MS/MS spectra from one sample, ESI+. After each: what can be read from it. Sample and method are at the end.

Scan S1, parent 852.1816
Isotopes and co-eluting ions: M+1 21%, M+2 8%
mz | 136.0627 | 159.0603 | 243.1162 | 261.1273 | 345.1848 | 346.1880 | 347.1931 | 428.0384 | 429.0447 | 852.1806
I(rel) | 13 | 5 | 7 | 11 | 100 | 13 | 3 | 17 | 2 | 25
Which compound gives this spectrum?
Tentatively pentanoyl-CoA, CCCCC(=O)SCCNC(=O)CCNC(=O)C(O)C(C)(C)COP(=O)(O)OP(=O)(O)OCC1OC(n2cnc3c(N)ncnc32)C(O)C1OP(=O)(O)O or a related isomer (C26H44N7O17P3S, [M+H]+). Likely class: Fatty Acyls. tR 21.9 min. Collision energy 15.
Ranked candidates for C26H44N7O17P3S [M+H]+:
isovaleryl-coenzyme A, CC(C)CC(=O)SCCNC(=O)CCNC(=O)C(O)C(C)(C)COP(=O)(O)OP(=O)(O)OCC1OC(n2cnc3c(N)ncnc32)C(O)C1OP(=O)(O)O 29%
pentanoyl-CoA, CCCCC(=O)SCCNC(=O)CCNC(=O)C(O)C(C)(C)COP(=O)(O)OP(=O)(O)OCC1OC(n2cnc3c(N)ncnc32)C(O)C1OP(=O)(O)O 14%
methylbutanoyl-CoA, CCC(C)C(=O)SCCNC(=O)CCNC(=O)C(O)C(C)(C)COP(=O)(O)OP(=O)(O)OCC1OC(n2cnc3c(N)ncnc32)C(O)C1OP(=O)(O)O 11%
Pivalyl-Coenzyme A, CC(C)(C)C(=O)SCCNC(=O)CCNC(=O)C(O)C(C)(C)COP(=O)(O)OP(=O)(O)OCC1OC(n2cnc3c(N)ncnc32)C(O)C1OP(=O)(O)O 3%
something else 43%

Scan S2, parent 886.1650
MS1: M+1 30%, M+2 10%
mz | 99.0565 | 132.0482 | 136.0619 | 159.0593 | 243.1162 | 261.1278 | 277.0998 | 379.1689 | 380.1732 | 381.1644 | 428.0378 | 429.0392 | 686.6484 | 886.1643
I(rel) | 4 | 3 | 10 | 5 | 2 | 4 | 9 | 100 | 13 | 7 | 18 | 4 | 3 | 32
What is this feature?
[M+H]+ of C29H42N7O17P3S, probably Phenylacetyl-CoA, CC(C)(COP(=O)(O)OP(=O)(O)OCC1OC(n2cnc3c(N)ncnc32)C(O)C1OP(=O)(O)O)C(O)C(=O)NCCC(=O)NCCSC(=O)Cc1ccccc1. Likely class: Fatty Acyls. tR 22.2 min. Collision energy 15.
Peak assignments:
886.1643: C29H43N7O17P3S+ (precursor)
159.0593: C6H11N2OS+
Ranked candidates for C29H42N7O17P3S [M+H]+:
Phenylacetyl-CoA, CC(C)(COP(=O)(O)OP(=O)(O)OCC1OC(n2cnc3c(N)ncnc32)C(O)C1OP(=O)(O)O)C(O)C(=O)NCCC(=O)NCCSC(=O)Cc1ccccc1 76%
something else 24%

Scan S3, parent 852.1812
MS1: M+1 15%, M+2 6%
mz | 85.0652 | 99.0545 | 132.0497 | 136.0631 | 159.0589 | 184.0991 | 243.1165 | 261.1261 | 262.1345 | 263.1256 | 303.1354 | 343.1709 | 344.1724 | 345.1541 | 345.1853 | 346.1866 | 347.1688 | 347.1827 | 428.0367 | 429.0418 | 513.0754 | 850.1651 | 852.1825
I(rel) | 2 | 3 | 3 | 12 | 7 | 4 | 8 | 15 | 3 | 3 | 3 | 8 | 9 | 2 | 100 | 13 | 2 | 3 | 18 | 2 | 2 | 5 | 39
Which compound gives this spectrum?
Tentatively pentanoyl-CoA, CCCCC(=O)SCCNC(=O)CCNC(=O)C(O)C(C)(C)COP(=O)(O)OP(=O)(O)OCC1OC(n2cnc3c(N)ncnc32)C(O)C1OP(=O)(O)O or a related isomer (C26H44N7O17P3S, [M+H]+). Likely class: Fatty Acyls. tR 21.7 min. Collision energy 15.
Peak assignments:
852.1825: C26H45N7O17P3S+ (precursor)
159.0589: C6H11N2OS+
Ranked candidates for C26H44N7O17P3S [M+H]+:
isovaleryl-coenzyme A, CC(C)CC(=O)SCCNC(=O)CCNC(=O)C(O)C(C)(C)COP(=O)(O)OP(=O)(O)OCC1OC(n2cnc3c(N)ncnc32)C(O)C1OP(=O)(O)O 29%
pentanoyl-CoA, CCCCC(=O)SCCNC(=O)CCNC(=O)C(O)C(C)(C)COP(=O)(O)OP(=O)(O)OCC1OC(n2cnc3c(N)ncnc32)C(O)C1OP(=O)(O)O 14%
methylbutanoyl-CoA, CCC(C)C(=O)SCCNC(=O)CCNC(=O)C(O)C(C)(C)COP(=O)(O)OP(=O)(O)OCC1OC(n2cnc3c(N)ncnc32)C(O)C1OP(=O)(O)O 11%
Pivalyl-Coenzyme A, CC(C)(C)C(=O)SCCNC(=O)CCNC(=O)C(O)C(C)(C)COP(=O)(O)OP(=O)(O)OCC1OC(n2cnc3c(N)ncnc32)C(O)C1OP(=O)(O)O 3%
something else 43%

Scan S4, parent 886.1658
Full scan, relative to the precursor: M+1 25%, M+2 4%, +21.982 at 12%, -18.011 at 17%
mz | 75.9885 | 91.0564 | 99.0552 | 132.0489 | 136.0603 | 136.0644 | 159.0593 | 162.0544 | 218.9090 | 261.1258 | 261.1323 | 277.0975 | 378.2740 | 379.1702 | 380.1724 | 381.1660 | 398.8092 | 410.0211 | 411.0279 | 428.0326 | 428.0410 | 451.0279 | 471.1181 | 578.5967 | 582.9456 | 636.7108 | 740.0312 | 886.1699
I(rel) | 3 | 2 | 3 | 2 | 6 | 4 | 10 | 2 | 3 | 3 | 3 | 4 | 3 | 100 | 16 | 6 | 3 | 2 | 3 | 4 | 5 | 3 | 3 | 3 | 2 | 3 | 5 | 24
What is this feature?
[M+H]+ of C29H42N7O17P3S, probably Phenylacetyl-CoA, CC(C)(COP(=O)(O)OP(=O)(O)OCC1OC(n2cnc3c(N)ncnc32)C(O)C1OP(=O)(O)O)C(O)C(=O)NCCC(=O)NCCSC(=O)Cc1ccccc1. Likely class: Fatty Acyls. tR 21.9 min. Collision energy 15.
Peak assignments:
886.1699: C29H43N7O17P3S+ (precursor)
159.0593: C6H11N2OS+
Ranked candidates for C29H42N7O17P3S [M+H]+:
Phenylacetyl-CoA, CC(C)(COP(=O)(O)OP(=O)(O)OCC1OC(n2cnc3c(N)ncnc32)C(O)C1OP(=O)(O)O)C(O)C(=O)NCCC(=O)NCCSC(=O)Cc1ccccc1 75%
something else 25%

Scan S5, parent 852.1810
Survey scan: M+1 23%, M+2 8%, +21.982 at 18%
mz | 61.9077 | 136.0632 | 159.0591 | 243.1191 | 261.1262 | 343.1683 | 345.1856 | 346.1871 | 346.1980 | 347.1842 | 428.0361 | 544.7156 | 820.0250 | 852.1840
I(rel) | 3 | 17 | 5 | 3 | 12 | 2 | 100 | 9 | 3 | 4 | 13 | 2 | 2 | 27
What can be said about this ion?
Tentatively pentanoyl-CoA, CCCCC(=O)SCCNC(=O)CCNC(=O)C(O)C(C)(C)COP(=O)(O)OP(=O)(O)OCC1OC(n2cnc3c(N)ncnc32)C(O)C1OP(=O)(O)O or a related isomer (C26H44N7O17P3S, [M+H]+). Likely class: Fatty Acyls. tR 22.1 min. Collision energy 15.
Peak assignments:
852.1840: C26H45N7O17P3S+ (precursor)
159.0591: C6H11N2OS+
Ranked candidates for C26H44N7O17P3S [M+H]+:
isovaleryl-coenzyme A, CC(C)CC(=O)SCCNC(=O)CCNC(=O)C(O)C(C)(C)COP(=O)(O)OP(=O)(O)OCC1OC(n2cnc3c(N)ncnc32)C(O)C1OP(=O)(O)O 29%
pentanoyl-CoA, CCCCC(=O)SCCNC(=O)CCNC(=O)C(O)C(C)(C)COP(=O)(O)OP(=O)(O)OCC1OC(n2cnc3c(N)ncnc32)C(O)C1OP(=O)(O)O 14%
methylbutanoyl-CoA, CCC(C)C(=O)SCCNC(=O)CCNC(=O)C(O)C(C)(C)COP(=O)(O)OP(=O)(O)OCC1OC(n2cnc3c(N)ncnc32)C(O)C1OP(=O)(O)O 11%
Pivalyl-Coenzyme A, CC(C)(C)C(=O)SCCNC(=O)CCNC(=O)C(O)C(C)(C)COP(=O)(O)OP(=O)(O)OCC1OC(n2cnc3c(N)ncnc32)C(O)C1OP(=O)(O)O 3%
something else 43%

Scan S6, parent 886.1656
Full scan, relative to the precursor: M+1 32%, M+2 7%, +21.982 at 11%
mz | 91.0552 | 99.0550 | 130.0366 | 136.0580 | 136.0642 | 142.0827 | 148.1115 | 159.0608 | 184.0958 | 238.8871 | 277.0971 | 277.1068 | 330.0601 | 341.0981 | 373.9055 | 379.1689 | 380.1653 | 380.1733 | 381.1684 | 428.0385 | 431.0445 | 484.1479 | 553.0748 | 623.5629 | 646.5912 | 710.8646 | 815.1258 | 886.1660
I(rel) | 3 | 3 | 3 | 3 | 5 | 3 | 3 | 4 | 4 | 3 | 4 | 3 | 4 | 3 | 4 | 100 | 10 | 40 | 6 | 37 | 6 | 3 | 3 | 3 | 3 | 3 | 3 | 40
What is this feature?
[M+H]+ of C29H42N7O17P3S, probably Phenylacetyl-CoA, CC(C)(COP(=O)(O)OP(=O)(O)OCC1OC(n2cnc3c(N)ncnc32)C(O)C1OP(=O)(O)O)C(O)C(=O)NCCC(=O)NCCSC(=O)Cc1ccccc1. Likely class: Fatty Acyls. tR 22.4 min. Collision energy 15.
Ranked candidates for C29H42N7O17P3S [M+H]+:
Phenylacetyl-CoA, CC(C)(COP(=O)(O)OP(=O)(O)OCC1OC(n2cnc3c(N)ncnc32)C(O)C1OP(=O)(O)O)C(O)C(=O)NCCC(=O)NCCSC(=O)Cc1ccccc1 72%
something else 28%

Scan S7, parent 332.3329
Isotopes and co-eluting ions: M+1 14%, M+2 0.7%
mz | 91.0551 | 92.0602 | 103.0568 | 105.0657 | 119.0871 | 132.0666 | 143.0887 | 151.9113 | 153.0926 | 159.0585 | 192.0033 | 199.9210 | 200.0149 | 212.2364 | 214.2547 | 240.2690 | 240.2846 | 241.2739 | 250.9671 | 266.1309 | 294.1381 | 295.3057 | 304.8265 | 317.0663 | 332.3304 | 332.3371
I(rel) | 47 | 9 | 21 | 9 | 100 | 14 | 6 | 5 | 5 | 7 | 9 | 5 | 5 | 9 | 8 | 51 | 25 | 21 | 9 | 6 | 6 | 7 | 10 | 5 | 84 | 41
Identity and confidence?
Best ion formula, uncertain: C23H42N+. A better scan would help confirm this. tR 20.9 min. Collision energy 15.

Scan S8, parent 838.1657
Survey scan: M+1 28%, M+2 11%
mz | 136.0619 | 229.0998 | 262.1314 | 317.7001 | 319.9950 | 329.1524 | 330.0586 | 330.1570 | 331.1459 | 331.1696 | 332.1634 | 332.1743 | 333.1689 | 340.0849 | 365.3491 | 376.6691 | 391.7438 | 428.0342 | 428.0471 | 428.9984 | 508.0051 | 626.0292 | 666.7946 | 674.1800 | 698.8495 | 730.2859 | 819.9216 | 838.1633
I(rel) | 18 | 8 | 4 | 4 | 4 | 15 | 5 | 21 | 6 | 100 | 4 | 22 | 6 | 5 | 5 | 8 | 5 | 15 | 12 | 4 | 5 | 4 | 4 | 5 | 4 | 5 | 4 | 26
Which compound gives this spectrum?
Tentatively butanoyl-CoA, CCCC(=O)SCCNC(=O)CCNC(=O)C(O)C(C)(C)COP(=O)(O)OP(=O)(O)OCC1OC(n2cnc3c(N)ncnc32)C(O)C1OP(=O)(O)O or a related isomer (C25H42N7O17P3S, [M+H]+). Likely class: Fatty Acyls. tR 21.6 min. Collision energy 15.
Ranked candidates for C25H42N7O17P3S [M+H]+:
butanoyl-CoA, CCCC(=O)SCCNC(=O)CCNC(=O)C(O)C(C)(C)COP(=O)(O)OP(=O)(O)OCC1OC(n2cnc3c(N)ncnc32)C(O)C1OP(=O)(O)O 36%
Isobutyryl coenzyme A, CC(C)C(=O)SCCNC(=O)CCNC(=O)C(O)C(C)(C)COP(=O)(O)OP(=O)(O)OCC1OC(n2cnc3c(N)ncnc32)C(O)C1OP(=O)(O)O 20%
CC(=O)CCSCCNC(=O)CCNC(=O)C(O)C(C)(C)COP(=O)(O)OP(=O)(O)OCC1OC(n2cnc3c(N)ncnc32)C(O)C1OP(=O)(O)O 10%
CC(C)(COP(=O)(O)OP(=O)(O)OCC1OC(n2cnc3c(N)ncnc32)C(O)C1OP(=O)(O)O)C(O)C(=O)NCCC(=O)NCCSCC=CCO 7%
something else 27%

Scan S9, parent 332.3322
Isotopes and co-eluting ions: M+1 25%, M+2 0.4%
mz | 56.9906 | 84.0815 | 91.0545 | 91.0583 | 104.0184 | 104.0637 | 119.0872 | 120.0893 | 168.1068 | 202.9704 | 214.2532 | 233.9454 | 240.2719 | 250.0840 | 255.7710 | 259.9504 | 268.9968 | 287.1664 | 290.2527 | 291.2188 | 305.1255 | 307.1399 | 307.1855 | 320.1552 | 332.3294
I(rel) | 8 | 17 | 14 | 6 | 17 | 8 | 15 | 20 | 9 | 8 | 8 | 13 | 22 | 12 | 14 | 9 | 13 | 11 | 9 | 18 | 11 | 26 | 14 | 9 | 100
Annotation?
Best ion formula, uncertain: C23H42N+. A better scan would help confirm this. Much of the strong signal is not assigned to this ion. tR 21.1 min. Collision energy 15.

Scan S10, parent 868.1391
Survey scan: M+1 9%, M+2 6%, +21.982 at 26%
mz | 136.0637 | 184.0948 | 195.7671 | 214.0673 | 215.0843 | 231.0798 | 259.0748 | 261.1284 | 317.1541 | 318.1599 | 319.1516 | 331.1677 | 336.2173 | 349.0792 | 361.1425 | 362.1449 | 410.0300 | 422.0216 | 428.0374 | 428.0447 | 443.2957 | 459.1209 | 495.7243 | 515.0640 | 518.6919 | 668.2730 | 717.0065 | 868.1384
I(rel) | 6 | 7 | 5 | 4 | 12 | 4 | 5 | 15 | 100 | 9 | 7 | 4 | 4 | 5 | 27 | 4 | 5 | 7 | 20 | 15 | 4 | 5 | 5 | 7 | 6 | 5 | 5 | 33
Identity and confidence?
[M+H]+ of C25H40N7O19P3S, probably Methylmalonyl-CoA, CC(C(=O)O)C(=O)SCCNC(=O)CCNC(=O)C(O)C(C)(C)COP(=O)(O)OP(=O)(O)OCC1OC(n2cnc3c(N)ncnc32)C(O)C1OP(=O)(O)O. Likely class: Fatty Acyls. tR 21.8 min. Collision energy 15.
Ranked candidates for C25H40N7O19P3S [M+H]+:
Methylmalonyl-CoA, CC(C(=O)O)C(=O)SCCNC(=O)CCNC(=O)C(O)C(C)(C)COP(=O)(O)OP(=O)(O)OCC1OC(n2cnc3c(N)ncnc32)C(O)C1OP(=O)(O)O 82%
CC(=O)C(O)C(=O)SCCNC(=O)CCNC(=O)C(O)C(C)(C)COP(=O)(O)OP(=O)(O)OCC1OC(n2cnc3c(N)ncnc32)C(O)C1OP(=O)(O)O 4%
something else 14%

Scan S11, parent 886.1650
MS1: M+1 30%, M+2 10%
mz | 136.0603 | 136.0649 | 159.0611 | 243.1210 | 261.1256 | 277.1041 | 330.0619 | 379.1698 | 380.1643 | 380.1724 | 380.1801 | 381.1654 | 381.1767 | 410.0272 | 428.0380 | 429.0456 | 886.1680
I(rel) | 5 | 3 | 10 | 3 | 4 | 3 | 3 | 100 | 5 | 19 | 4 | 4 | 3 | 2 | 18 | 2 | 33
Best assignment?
[M+H]+ of C29H42N7O17P3S, probably Phenylacetyl-CoA, CC(C)(COP(=O)(O)OP(=O)(O)OCC1OC(n2cnc3c(N)ncnc32)C(O)C1OP(=O)(O)O)C(O)C(=O)NCCC(=O)NCCSC(=O)Cc1ccccc1. Likely class: Fatty Acyls. tR 22.2 min. Collision energy 15.
Ranked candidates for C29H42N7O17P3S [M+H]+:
Phenylacetyl-CoA, CC(C)(COP(=O)(O)OP(=O)(O)OCC1OC(n2cnc3c(N)ncnc32)C(O)C1OP(=O)(O)O)C(O)C(=O)NCCC(=O)NCCSC(=O)Cc1ccccc1 76%
something else 24%

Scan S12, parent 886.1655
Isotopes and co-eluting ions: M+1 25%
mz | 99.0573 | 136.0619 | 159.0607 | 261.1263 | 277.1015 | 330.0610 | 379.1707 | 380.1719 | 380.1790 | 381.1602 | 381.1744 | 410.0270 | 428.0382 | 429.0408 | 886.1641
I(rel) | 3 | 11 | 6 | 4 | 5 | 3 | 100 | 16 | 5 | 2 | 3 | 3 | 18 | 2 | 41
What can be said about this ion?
[M+H]+ of C29H42N7O17P3S, probably Phenylacetyl-CoA, CC(C)(COP(=O)(O)OP(=O)(O)OCC1OC(n2cnc3c(N)ncnc32)C(O)C1OP(=O)(O)O)C(O)C(=O)NCCC(=O)NCCSC(=O)Cc1ccccc1. Likely class: Fatty Acyls. tR 22.1 min. Collision energy 15.
Ranked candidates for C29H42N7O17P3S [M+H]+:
Phenylacetyl-CoA, CC(C)(COP(=O)(O)OP(=O)(O)OCC1OC(n2cnc3c(N)ncnc32)C(O)C1OP(=O)(O)O)C(O)C(=O)NCCC(=O)NCCSC(=O)Cc1ccccc1 77%
something else 23%

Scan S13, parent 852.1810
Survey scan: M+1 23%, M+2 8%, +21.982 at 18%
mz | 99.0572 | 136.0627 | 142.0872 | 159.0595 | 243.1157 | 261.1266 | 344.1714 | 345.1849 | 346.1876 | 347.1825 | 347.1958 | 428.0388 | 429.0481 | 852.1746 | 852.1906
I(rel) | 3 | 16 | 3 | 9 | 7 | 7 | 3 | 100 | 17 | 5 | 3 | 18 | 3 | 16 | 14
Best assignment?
Tentatively pentanoyl-CoA, CCCCC(=O)SCCNC(=O)CCNC(=O)C(O)C(C)(C)COP(=O)(O)OP(=O)(O)OCC1OC(n2cnc3c(N)ncnc32)C(O)C1OP(=O)(O)O or a related isomer (C26H44N7O17P3S, [M+H]+). Likely class: Fatty Acyls. tR 22.1 min. Collision energy 15.
Peak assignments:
852.1746: C26H45N7O17P3S+ (precursor)
159.0595: C6H11N2OS+
Ranked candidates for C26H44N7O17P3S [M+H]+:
isovaleryl-coenzyme A, CC(C)CC(=O)SCCNC(=O)CCNC(=O)C(O)C(C)(C)COP(=O)(O)OP(=O)(O)OCC1OC(n2cnc3c(N)ncnc32)C(O)C1OP(=O)(O)O 29%
pentanoyl-CoA, CCCCC(=O)SCCNC(=O)CCNC(=O)C(O)C(C)(C)COP(=O)(O)OP(=O)(O)OCC1OC(n2cnc3c(N)ncnc32)C(O)C1OP(=O)(O)O 14%
methylbutanoyl-CoA, CCC(C)C(=O)SCCNC(=O)CCNC(=O)C(O)C(C)(C)COP(=O)(O)OP(=O)(O)OCC1OC(n2cnc3c(N)ncnc32)C(O)C1OP(=O)(O)O 11%
Pivalyl-Coenzyme A, CC(C)(C)C(=O)SCCNC(=O)CCNC(=O)C(O)C(C)(C)COP(=O)(O)OP(=O)(O)OCC1OC(n2cnc3c(N)ncnc32)C(O)C1OP(=O)(O)O 3%
something else 43%

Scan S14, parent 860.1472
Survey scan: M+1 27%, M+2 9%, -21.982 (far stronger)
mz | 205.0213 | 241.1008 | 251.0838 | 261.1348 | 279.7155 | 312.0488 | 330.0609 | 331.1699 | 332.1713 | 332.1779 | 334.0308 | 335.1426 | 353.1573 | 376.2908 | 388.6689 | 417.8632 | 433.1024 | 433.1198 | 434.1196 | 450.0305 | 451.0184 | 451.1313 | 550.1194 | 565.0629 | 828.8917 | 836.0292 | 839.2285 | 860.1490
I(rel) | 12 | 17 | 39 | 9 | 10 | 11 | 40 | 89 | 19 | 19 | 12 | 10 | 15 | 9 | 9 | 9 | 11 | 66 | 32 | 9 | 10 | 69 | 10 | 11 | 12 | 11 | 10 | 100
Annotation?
Tentatively butanoyl-CoA, CCCC(=O)SCCNC(=O)CCNC(=O)C(O)C(C)(C)COP(=O)(O)OP(=O)(O)OCC1OC(n2cnc3c(N)ncnc32)C(O)C1OP(=O)(O)O or a related isomer (C25H42N7O17P3S, [M+Na]+). Likely class: Fatty Acyls. tR 21.1 min. Collision energy 15.
Ranked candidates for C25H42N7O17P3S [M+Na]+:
butanoyl-CoA, CCCC(=O)SCCNC(=O)CCNC(=O)C(O)C(C)(C)COP(=O)(O)OP(=O)(O)OCC1OC(n2cnc3c(N)ncnc32)C(O)C1OP(=O)(O)O 21%
Isobutyryl coenzyme A, CC(C)C(=O)SCCNC(=O)CCNC(=O)C(O)C(C)(C)COP(=O)(O)OP(=O)(O)OCC1OC(n2cnc3c(N)ncnc32)C(O)C1OP(=O)(O)O 16%
CC(=O)CCSCCNC(=O)CCNC(=O)C(O)C(C)(C)COP(=O)(O)OP(=O)(O)OCC1OC(n2cnc3c(N)ncnc32)C(O)C1OP(=O)(O)O 9%
something else 54%

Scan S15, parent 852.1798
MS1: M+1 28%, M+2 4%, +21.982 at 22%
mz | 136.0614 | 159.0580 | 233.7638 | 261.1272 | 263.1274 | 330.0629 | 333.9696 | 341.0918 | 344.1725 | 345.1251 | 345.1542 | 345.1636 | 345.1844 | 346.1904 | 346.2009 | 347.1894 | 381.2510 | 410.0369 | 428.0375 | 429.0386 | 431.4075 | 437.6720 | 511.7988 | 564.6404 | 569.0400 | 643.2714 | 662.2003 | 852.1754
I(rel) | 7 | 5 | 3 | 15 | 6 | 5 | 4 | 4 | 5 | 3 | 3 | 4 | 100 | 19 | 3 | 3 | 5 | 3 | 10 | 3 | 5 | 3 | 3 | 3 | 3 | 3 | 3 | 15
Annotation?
Tentatively pentanoyl-CoA, CCCCC(=O)SCCNC(=O)CCNC(=O)C(O)C(C)(C)COP(=O)(O)OP(=O)(O)OCC1OC(n2cnc3c(N)ncnc32)C(O)C1OP(=O)(O)O or a related isomer (C26H44N7O17P3S, [M+H]+). Likely class: Fatty Acyls. tR 22.2 min. Collision energy 15.
Ranked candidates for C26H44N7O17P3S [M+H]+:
isovaleryl-coenzyme A, CC(C)CC(=O)SCCNC(=O)CCNC(=O)C(O)C(C)(C)COP(=O)(O)OP(=O)(O)OCC1OC(n2cnc3c(N)ncnc32)C(O)C1OP(=O)(O)O 29%
pentanoyl-CoA, CCCCC(=O)SCCNC(=O)CCNC(=O)C(O)C(C)(C)COP(=O)(O)OP(=O)(O)OCC1OC(n2cnc3c(N)ncnc32)C(O)C1OP(=O)(O)O 14%
methylbutanoyl-CoA, CCC(C)C(=O)SCCNC(=O)CCNC(=O)C(O)C(C)(C)COP(=O)(O)OP(=O)(O)OCC1OC(n2cnc3c(N)ncnc32)C(O)C1OP(=O)(O)O 11%
Pivalyl-Coenzyme A, CC(C)(C)C(=O)SCCNC(=O)CCNC(=O)C(O)C(C)(C)COP(=O)(O)OP(=O)(O)OCC1OC(n2cnc3c(N)ncnc32)C(O)C1OP(=O)(O)O 3%
something else 43%

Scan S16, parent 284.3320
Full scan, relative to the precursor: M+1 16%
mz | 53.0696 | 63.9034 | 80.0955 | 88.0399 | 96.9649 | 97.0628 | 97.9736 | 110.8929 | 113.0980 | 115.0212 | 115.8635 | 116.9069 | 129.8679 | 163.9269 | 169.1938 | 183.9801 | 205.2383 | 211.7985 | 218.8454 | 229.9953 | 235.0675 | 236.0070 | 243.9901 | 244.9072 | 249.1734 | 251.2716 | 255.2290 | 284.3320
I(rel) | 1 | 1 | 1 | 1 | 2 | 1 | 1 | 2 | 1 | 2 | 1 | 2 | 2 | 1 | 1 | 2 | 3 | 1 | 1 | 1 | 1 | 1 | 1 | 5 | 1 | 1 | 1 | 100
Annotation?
Unassigned. tR 21.7 min. Collision energy 15.

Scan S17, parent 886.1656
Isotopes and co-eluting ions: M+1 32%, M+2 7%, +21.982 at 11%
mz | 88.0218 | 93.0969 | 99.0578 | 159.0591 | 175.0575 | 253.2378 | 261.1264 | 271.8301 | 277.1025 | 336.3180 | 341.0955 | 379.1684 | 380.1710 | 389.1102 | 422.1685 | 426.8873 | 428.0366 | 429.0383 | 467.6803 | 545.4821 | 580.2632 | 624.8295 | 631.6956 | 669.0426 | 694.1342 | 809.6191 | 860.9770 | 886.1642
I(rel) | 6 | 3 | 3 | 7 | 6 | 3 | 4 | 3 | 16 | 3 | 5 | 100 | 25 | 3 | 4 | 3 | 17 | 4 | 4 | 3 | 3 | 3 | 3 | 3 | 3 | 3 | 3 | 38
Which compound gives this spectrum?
[M+H]+ of C29H42N7O17P3S, probably Phenylacetyl-CoA, CC(C)(COP(=O)(O)OP(=O)(O)OCC1OC(n2cnc3c(N)ncnc32)C(O)C1OP(=O)(O)O)C(O)C(=O)NCCC(=O)NCCSC(=O)Cc1ccccc1. Likely class: Fatty Acyls. tR 22.4 min. Collision energy 15.
Peak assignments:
886.1642: C29H43N7O17P3S+ (precursor)
159.0591: C6H11N2OS+
88.0218: C3H6NS+
Ranked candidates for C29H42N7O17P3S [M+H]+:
Phenylacetyl-CoA, CC(C)(COP(=O)(O)OP(=O)(O)OCC1OC(n2cnc3c(N)ncnc32)C(O)C1OP(=O)(O)O)C(O)C(=O)NCCC(=O)NCCSC(=O)Cc1ccccc1 74%
something else 26%

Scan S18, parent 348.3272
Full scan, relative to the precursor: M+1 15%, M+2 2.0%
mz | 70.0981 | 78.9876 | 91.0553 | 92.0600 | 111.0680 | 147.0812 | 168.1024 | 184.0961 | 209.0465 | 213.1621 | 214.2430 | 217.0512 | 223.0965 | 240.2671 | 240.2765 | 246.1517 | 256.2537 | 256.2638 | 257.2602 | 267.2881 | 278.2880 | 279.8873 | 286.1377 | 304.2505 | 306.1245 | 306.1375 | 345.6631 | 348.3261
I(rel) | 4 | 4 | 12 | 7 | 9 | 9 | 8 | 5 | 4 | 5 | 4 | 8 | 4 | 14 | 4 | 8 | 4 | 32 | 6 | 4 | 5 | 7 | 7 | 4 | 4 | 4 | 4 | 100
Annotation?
Best ion formula, uncertain: C23H42NO+. tR 22.0 min. Collision energy 15.

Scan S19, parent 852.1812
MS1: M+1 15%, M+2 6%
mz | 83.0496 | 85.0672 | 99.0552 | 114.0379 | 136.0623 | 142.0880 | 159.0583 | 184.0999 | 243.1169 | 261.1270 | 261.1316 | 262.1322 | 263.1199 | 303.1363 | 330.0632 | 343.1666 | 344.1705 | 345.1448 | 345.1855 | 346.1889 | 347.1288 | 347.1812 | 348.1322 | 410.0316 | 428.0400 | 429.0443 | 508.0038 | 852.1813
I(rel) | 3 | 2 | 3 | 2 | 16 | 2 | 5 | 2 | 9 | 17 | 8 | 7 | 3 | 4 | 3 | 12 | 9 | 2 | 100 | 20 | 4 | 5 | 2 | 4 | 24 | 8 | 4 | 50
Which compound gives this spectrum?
Tentatively pentanoyl-CoA, CCCCC(=O)SCCNC(=O)CCNC(=O)C(O)C(C)(C)COP(=O)(O)OP(=O)(O)OCC1OC(n2cnc3c(N)ncnc32)C(O)C1OP(=O)(O)O or a related isomer (C26H44N7O17P3S, [M+H]+). Likely class: Fatty Acyls. tR 21.7 min. Collision energy 15.
Peak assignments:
852.1813: C26H45N7O17P3S+ (precursor)
159.0583: C6H11N2OS+
Ranked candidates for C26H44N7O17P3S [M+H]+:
isovaleryl-coenzyme A, CC(C)CC(=O)SCCNC(=O)CCNC(=O)C(O)C(C)(C)COP(=O)(O)OP(=O)(O)OCC1OC(n2cnc3c(N)ncnc32)C(O)C1OP(=O)(O)O 29%
pentanoyl-CoA, CCCCC(=O)SCCNC(=O)CCNC(=O)C(O)C(C)(C)COP(=O)(O)OP(=O)(O)OCC1OC(n2cnc3c(N)ncnc32)C(O)C1OP(=O)(O)O 14%
methylbutanoyl-CoA, CCC(C)C(=O)SCCNC(=O)CCNC(=O)C(O)C(C)(C)COP(=O)(O)OP(=O)(O)OCC1OC(n2cnc3c(N)ncnc32)C(O)C1OP(=O)(O)O 11%
Pivalyl-Coenzyme A, CC(C)(C)C(=O)SCCNC(=O)CCNC(=O)C(O)C(C)(C)COP(=O)(O)OP(=O)(O)OCC1OC(n2cnc3c(N)ncnc32)C(O)C1OP(=O)(O)O 3%
something else 43%

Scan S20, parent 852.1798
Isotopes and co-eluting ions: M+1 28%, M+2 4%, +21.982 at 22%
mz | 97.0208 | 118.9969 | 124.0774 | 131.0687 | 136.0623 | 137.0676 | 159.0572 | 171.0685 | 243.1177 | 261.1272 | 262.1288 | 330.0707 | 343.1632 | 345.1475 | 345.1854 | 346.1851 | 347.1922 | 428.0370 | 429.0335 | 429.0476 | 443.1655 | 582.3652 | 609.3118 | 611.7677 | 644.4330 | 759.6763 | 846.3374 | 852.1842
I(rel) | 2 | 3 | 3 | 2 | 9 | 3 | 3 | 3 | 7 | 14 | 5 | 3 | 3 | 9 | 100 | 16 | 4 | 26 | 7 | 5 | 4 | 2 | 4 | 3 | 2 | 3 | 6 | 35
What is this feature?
Tentatively pentanoyl-CoA, CCCCC(=O)SCCNC(=O)CCNC(=O)C(O)C(C)(C)COP(=O)(O)OP(=O)(O)OCC1OC(n2cnc3c(N)ncnc32)C(O)C1OP(=O)(O)O or a related isomer (C26H44N7O17P3S, [M+H]+). Likely class: Fatty Acyls. tR 22.3 min. Collision energy 15.
Ranked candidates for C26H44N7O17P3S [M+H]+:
isovaleryl-coenzyme A, CC(C)CC(=O)SCCNC(=O)CCNC(=O)C(O)C(C)(C)COP(=O)(O)OP(=O)(O)OCC1OC(n2cnc3c(N)ncnc32)C(O)C1OP(=O)(O)O 29%
pentanoyl-CoA, CCCCC(=O)SCCNC(=O)CCNC(=O)C(O)C(C)(C)COP(=O)(O)OP(=O)(O)OCC1OC(n2cnc3c(N)ncnc32)C(O)C1OP(=O)(O)O 14%
methylbutanoyl-CoA, CCC(C)C(=O)SCCNC(=O)CCNC(=O)C(O)C(C)(C)COP(=O)(O)OP(=O)(O)OCC1OC(n2cnc3c(N)ncnc32)C(O)C1OP(=O)(O)O 11%
Pivalyl-Coenzyme A, CC(C)(C)C(=O)SCCNC(=O)CCNC(=O)C(O)C(C)(C)COP(=O)(O)OP(=O)(O)OCC1OC(n2cnc3c(N)ncnc32)C(O)C1OP(=O)(O)O 3%
something else 43%

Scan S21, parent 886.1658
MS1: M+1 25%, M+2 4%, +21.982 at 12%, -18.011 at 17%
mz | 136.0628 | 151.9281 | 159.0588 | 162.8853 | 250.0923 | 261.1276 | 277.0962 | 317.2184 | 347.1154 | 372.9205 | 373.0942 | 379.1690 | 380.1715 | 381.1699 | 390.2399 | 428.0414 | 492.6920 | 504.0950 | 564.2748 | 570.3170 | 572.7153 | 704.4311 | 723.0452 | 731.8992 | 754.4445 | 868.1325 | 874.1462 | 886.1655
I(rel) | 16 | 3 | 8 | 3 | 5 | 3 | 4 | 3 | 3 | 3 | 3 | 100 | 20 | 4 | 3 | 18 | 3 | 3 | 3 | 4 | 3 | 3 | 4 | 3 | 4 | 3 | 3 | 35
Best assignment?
[M+H]+ of C29H42N7O17P3S, probably Phenylacetyl-CoA, CC(C)(COP(=O)(O)OP(=O)(O)OCC1OC(n2cnc3c(N)ncnc32)C(O)C1OP(=O)(O)O)C(O)C(=O)NCCC(=O)NCCSC(=O)Cc1ccccc1. Likely class: Fatty Acyls. tR 21.9 min. Collision energy 15.
Peak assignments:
886.1655: C29H43N7O17P3S+ (precursor)
159.0588: C6H11N2OS+
Ranked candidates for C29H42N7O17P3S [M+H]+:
Phenylacetyl-CoA, CC(C)(COP(=O)(O)OP(=O)(O)OCC1OC(n2cnc3c(N)ncnc32)C(O)C1OP(=O)(O)O)C(O)C(=O)NCCC(=O)NCCSC(=O)Cc1ccccc1 74%
something else 26%

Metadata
Instrument: Waters SYNAPT G2-S
